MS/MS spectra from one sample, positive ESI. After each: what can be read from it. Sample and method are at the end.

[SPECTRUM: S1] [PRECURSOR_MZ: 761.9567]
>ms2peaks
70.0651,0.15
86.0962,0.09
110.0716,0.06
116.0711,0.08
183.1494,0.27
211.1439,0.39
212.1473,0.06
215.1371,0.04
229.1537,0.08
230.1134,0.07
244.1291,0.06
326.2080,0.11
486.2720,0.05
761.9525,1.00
Fragments with one fitting formula: 116.0711 C5H10NO2+, 86.0962 C5H12N+, 70.0651 C4H8N+. Commonly read as 86.0962 (leucine or isoleucine immonium), 70.0651 (proline immonium), though other structures fit. Formula: undetermined. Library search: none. Eluted at 368 s.

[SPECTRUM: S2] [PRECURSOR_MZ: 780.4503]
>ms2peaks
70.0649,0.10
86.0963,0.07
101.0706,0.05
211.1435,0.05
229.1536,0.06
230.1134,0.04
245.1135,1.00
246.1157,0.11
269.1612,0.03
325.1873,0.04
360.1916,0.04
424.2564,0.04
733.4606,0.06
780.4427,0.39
Fragments with one fitting formula: 86.0963 C5H12N+, 70.0649 C4H8N+. Formula: undetermined. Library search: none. Eluted at 406 s.

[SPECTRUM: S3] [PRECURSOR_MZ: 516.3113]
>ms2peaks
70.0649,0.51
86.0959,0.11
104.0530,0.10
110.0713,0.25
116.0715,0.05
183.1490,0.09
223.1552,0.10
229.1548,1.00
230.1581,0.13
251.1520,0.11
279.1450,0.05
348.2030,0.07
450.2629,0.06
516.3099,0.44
Fragments with one fitting formula: 86.0959 C5H12N+, 70.0649 C4H8N+. Commonly read as 70.0649 (proline immonium), though other structures fit. Formula: undetermined. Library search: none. Eluted at 394 s.

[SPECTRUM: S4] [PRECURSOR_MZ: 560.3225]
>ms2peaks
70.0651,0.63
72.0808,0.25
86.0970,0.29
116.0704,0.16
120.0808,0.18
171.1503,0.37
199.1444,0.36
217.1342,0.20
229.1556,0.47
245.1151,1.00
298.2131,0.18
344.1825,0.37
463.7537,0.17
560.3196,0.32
Fragments with one fitting formula: 116.0704 C5H10NO2+, 86.0970 C5H12N+, 72.0808 C4H10N+, 70.0651 C4H8N+. Commonly read as 86.0970 (leucine or isoleucine immonium), 70.0651 (proline immonium), though other structures fit. Formula: undetermined. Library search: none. Eluted at 359 s.

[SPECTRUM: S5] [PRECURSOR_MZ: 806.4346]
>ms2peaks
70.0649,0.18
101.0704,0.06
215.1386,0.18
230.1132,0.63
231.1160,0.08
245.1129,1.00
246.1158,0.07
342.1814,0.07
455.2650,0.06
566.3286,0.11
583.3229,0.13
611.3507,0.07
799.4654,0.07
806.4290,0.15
Fragments with one fitting formula: 101.0704 C4H9N2O+, 70.0649 C4H8N+. Commonly read as 70.0649 (proline immonium), though other structures fit. Formula: undetermined. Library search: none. Eluted at 424 s.

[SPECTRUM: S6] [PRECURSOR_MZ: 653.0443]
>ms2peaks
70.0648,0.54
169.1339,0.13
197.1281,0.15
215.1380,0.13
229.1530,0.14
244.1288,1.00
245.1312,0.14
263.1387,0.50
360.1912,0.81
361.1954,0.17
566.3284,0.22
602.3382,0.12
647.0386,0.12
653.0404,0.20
Fragments with one fitting formula: 169.1339 C9H17N2O+, 70.0648 C4H8N+. Commonly read as 70.0648 (proline immonium), though other structures fit. Formula: undetermined. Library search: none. Eluted at 413 s.

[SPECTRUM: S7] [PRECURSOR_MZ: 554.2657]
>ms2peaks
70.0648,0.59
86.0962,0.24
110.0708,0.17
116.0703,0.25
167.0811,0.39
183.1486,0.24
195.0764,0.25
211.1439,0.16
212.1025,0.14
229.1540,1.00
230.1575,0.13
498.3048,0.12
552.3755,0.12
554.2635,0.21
Fragments with one fitting formula: 116.0703 C5H10NO2+, 110.0708 C5H8N3+, 86.0962 C5H12N+, 70.0648 C4H8N+. Commonly read as 110.0708 (histidine immonium), 86.0962 (leucine or isoleucine immonium), 70.0648 (proline immonium), though other structures fit. Formula: undetermined. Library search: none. Eluted at 362 s.

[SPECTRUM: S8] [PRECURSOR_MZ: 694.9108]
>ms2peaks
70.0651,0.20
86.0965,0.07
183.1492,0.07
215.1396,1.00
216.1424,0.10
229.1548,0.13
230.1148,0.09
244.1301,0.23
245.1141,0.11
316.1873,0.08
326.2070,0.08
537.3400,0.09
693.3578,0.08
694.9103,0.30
Fragments with one fitting formula: 86.0965 C5H12N+, 70.0651 C4H8N+. Commonly read as 70.0651 (proline immonium), though other structures fit. Formula: undetermined. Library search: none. Eluted at 359 s.

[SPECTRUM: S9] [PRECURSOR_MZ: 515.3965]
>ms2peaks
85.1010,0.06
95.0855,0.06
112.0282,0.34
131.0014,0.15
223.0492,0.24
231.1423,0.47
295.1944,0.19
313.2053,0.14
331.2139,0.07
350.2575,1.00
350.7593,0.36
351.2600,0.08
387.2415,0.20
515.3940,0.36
Fragments with one fitting formula: 95.0855 C7H11+, 85.1010 C6H13+. Formula: undetermined. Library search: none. Eluted at 849 s.

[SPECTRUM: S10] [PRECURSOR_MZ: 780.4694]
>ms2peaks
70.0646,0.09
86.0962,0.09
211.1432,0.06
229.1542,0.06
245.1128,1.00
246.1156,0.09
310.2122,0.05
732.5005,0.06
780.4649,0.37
Fragments with one fitting formula: 86.0962 C5H12N+, 70.0646 C4H8N+. Formula: undetermined. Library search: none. Eluted at 474 s.

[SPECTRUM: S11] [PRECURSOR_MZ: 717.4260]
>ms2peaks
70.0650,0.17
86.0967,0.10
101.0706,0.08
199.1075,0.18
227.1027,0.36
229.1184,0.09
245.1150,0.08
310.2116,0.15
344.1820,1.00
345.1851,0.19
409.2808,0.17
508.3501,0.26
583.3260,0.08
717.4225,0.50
Fragments with one fitting formula: 101.0706 C4H9N2O+, 86.0967 C5H12N+, 70.0650 C4H8N+. Commonly read as 70.0650 (proline immonium), though other structures fit. Formula: undetermined. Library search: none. Eluted at 432 s.

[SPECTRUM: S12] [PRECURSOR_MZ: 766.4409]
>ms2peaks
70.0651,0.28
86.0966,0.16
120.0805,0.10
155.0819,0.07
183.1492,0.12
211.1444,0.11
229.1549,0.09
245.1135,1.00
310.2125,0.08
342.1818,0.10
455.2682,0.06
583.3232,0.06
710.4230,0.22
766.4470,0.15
Fragments with one fitting formula: 86.0966 C5H12N+, 70.0651 C4H8N+. Commonly read as 86.0966 (leucine or isoleucine immonium), 70.0651 (proline immonium), though other structures fit. Formula: undetermined. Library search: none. Eluted at 456 s.

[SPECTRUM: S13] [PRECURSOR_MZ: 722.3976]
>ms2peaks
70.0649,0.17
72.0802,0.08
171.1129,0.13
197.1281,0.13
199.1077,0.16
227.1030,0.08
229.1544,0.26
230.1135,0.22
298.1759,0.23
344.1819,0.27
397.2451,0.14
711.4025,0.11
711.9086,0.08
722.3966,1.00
Fragments with one fitting formula: 72.0802 C4H10N+, 70.0649 C4H8N+. Commonly read as 70.0649 (proline immonium), though other structures fit. Formula: undetermined. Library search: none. Eluted at 402 s.

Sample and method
Sample origin: Burkholderia
MS platform: impact
This injection: medium: LB; extract: solid-phase extraction; strain: Burkholderia thailandensis E264; time: 48 h
Project: Burkholderia trimethoprim LB
